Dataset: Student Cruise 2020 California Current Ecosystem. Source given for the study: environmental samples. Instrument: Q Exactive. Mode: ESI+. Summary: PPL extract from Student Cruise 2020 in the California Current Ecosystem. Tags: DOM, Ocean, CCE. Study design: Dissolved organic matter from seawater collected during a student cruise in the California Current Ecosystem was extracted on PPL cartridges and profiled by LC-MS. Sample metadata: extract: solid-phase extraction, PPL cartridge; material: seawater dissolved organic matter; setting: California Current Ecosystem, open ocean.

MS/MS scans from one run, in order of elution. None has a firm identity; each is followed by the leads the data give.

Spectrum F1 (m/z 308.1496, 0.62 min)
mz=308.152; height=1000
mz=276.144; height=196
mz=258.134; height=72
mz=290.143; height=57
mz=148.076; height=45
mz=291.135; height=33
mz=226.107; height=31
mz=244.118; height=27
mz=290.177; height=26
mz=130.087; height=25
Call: Tentative composition C16H22NO5+.

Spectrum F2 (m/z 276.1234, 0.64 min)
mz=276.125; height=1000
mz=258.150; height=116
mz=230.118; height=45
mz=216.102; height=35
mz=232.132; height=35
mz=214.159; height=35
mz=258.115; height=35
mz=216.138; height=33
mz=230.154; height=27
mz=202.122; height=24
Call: Composition C15H18NO4+; not identified further. May be an in-source fragment.

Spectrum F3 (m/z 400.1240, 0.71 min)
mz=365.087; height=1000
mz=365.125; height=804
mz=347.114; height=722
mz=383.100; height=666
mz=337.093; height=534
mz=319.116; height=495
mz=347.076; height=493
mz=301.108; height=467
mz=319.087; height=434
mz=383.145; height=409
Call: Tentative composition C17H22NO10+. Confidence 0.85.
Fragment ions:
- m/z 337.093 C16H17O8+ (loss of CH5NO2)
- m/z 365.087 C17H17O9+ (loss of H2O + NH3)
